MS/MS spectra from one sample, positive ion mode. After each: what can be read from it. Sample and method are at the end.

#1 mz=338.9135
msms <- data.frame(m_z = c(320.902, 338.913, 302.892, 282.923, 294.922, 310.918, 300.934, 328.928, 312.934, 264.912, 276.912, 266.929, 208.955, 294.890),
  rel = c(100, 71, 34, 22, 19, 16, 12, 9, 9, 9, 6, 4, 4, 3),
  ion = c(NA, "C10H5Cl2O7S+ (precursor)", NA, "C8H5Cl2O5S+", "C9H5Cl2O5S+", "C9H5Cl2O6S+", NA, NA, NA, "C8H3Cl2O4S+", "C9H3Cl2O4S+", NA, NA, NA))
ID: Tentative composition C10H5Cl2O7S+. It comes off at 43 s.

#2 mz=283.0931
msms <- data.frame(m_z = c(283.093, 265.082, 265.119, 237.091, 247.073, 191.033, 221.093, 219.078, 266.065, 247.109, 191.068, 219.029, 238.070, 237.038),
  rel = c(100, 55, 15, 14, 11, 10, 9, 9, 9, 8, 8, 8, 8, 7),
  ion = c("C12H15N2O6+ (precursor)", "C12H13N2O5+", NA, NA, "C12H11N2O4+", "C10H7O4+", "C11H13N2O3+", "C11H11N2O3+", "C12H12NO6+", NA, NA, "C11H7O5+", "C11H12NO5+", "C11H9O6+"))
ID: C12H15N2O6+; most likely C12H14N2O6 as [M+H]+. No structure assigned. It comes off at 71 s.

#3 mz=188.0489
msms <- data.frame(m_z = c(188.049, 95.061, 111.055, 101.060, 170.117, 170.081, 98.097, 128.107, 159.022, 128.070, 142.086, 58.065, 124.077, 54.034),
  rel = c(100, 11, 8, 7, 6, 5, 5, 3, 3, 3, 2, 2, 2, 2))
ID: Fragments with one fitting formula: 124.077 C7H10NO+, 111.055 C5H7N2O+, 95.061 C5H7N2+, 58.065 C3H8N+, 54.034 C3H4N+. Ranked ion formulas (unconfirmed): C6H10N3O2S+, score 0.09. It comes off at 79 s.

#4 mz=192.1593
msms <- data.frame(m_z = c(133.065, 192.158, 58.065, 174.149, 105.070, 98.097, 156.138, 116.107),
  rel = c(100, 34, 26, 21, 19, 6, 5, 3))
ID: Composition C9H22NO3+; not identified further. It comes off at 101 s.

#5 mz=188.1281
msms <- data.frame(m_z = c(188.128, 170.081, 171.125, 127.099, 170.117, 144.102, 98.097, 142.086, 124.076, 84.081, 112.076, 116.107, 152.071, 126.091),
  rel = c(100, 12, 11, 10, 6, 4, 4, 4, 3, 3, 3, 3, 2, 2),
  ion = c("C9H18NO3+ (precursor)", NA, NA, NA, "C9H16NO2+", "C7H14NO2+", "C6H12N+", "C7H12NO2+", "C7H10NO+", "C5H10N+", "C6H10NO+", "C6H14NO+", NA, "C7H12NO+"))
ID: Composition C9H18NO3+; not identified further. It comes off at 133 s.

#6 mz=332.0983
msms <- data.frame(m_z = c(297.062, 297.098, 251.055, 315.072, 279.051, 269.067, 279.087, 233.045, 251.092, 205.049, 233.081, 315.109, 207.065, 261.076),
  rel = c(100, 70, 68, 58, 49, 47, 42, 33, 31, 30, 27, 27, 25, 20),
  ion = c("C13H13O8+", NA, "C12H11O6+", "C13H15O9+", "C13H11O7+", "C12H13O7+", NA, "C12H9O5+", NA, "C11H9O4+", NA, NA, "C11H11O4+", NA))
ID: C13H18NO9+; most likely C13H14O9 as [M+NH4]+. No structure assigned. It comes off at 140 s.

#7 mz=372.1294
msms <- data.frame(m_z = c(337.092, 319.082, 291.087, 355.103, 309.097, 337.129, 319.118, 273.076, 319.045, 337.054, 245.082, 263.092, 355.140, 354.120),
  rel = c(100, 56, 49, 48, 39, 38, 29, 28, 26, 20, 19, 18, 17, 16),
  ion = c("C16H17O8+", "C16H15O7+", "C15H15O6+", "C16H19O9+", "C15H17O7+", NA, NA, "C15H13O5+", NA, NA, "C14H13O4+", "C14H15O5+", NA, "C16H20NO8+"))
ID: Composition C16H22NO9+; not identified further. This scan alone may not settle the call. It comes off at 167 s.

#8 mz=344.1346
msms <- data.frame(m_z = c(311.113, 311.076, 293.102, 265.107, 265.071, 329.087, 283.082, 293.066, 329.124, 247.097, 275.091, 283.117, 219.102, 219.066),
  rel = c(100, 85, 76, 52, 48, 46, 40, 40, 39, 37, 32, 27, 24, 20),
  ion = c(NA, NA, NA, "C14H17O5+", "C13H13O6+", NA, "C13H15O7+", NA, NA, "C14H15O4+", NA, "C14H19O6+", "C13H15O3+", "C12H11O4+"))
ID: C15H22NO8+; most likely C15H18O8 as [M+NH4]+. No structure assigned. This scan alone may not settle the call. It comes off at 174 s.

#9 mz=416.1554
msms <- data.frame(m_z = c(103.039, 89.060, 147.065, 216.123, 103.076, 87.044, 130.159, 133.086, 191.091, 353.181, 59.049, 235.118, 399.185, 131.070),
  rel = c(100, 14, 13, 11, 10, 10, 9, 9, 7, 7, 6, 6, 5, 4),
  ion = c("C4H7O3+", "C4H9O2+", "C6H11O4+", "C10H18NO4+", "C5H11O2+", "C4H7O2+", NA, "C6H13O3+", "C8H15O5+", NA, "C3H7O+", "C10H19O6+", NA, NA))
ID: C18H26NO10+; most likely C18H22O10 as [M+NH4]+. No structure assigned. It comes off at 196 s.

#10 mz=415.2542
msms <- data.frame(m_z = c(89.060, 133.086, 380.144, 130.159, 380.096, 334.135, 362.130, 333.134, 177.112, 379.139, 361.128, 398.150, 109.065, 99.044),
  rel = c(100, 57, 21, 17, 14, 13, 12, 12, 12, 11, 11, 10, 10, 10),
  ion = c("C4H9O2+", "C6H13O3+", NA, NA, NA, NA, NA, NA, "C8H17O4+", NA, NA, NA, "C7H9O+", "C5H7O2+"))
ID: [M+H]+ of C18H38O10, probably Nonaethylene glycol, OCCOCCOCCOCCOCCOCCOCCOCCOCCO. It comes off at 200 s.
Ranked candidates for C18H38O10 [M+H]+: Nonaethylene glycol, OCCOCCOCCOCCOCCOCCOCCOCCOCCO 80%; none of these 20%

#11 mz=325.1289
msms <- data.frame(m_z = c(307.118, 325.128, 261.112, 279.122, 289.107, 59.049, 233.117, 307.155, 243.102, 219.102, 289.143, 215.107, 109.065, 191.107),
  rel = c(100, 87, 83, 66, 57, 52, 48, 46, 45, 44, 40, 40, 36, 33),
  ion = c("C16H19O6+", "C16H21O7+ (precursor)", "C15H17O4+", "C15H19O5+", "C16H17O5+", "C3H7O+", "C14H17O3+", NA, "C15H15O3+", "C13H15O3+", NA, "C14H15O2+", "C7H9O+", "C12H15O2+"))
ID: C16H21O7+; most likely C16H20O7 as [M+H]+. No structure assigned. It comes off at 223 s.

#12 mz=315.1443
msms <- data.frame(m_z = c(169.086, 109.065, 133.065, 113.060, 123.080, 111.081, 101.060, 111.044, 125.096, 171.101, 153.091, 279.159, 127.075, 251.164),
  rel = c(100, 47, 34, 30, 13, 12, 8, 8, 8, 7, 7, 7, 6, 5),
  ion = c("C9H13O3+", "C7H9O+", "C9H9O+", "C6H9O2+", "C8H11O+", "C7H11O+", "C5H9O2+", "C6H7O2+", "C8H13O+", "C9H15O3+", "C9H13O2+", NA, "C7H11O2+", NA))
ID: Tentative composition C15H23O7+. This ion alone may not settle the call. It comes off at 248 s.

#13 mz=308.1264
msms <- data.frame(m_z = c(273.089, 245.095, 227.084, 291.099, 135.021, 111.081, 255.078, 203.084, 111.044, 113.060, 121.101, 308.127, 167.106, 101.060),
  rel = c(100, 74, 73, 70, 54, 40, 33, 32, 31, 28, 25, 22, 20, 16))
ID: Likely metal adduct ion. It comes off at 293 s.

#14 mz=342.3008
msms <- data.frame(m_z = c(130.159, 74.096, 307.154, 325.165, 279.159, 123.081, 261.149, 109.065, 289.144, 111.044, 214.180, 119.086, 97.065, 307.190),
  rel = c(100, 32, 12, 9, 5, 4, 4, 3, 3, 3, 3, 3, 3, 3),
  ion = c("C8H20N+", "C4H12N+", NA, NA, NA, "C8H11O+", NA, NA, NA, NA, NA, NA, NA, NA))
ID: C20H40NO3+; most likely C20H39NO3 as [M+H]+. No structure assigned. It comes off at 313 s.
Ranked candidates for C20H39NO3 [M+H]+: 12-(dibutylamino)-12-oxododecanoic acid, CCCCN(CCCC)C(=O)CCCCCCCCCCC(=O)O 16%; 12-(octylamino)-12-oxododecanoic acid, CCCCCCCCNC(=O)CCCCCCCCCCC(=O)O 3%; none of these 81%

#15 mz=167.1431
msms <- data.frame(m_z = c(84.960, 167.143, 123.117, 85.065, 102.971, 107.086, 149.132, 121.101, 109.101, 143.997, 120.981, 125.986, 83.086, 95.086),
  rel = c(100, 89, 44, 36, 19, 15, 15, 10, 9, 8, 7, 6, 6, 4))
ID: Composition C11H19O+; not identified further. It comes off at 332 s.

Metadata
Source given for the study: Cyanobacteria
MS platform: Q Exactive
Preparation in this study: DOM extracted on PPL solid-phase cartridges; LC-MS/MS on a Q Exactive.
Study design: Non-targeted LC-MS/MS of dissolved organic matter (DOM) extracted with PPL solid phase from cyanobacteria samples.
Extract: PPL solid phase extraction
Material: dissolved organic matter PPL extract
Project: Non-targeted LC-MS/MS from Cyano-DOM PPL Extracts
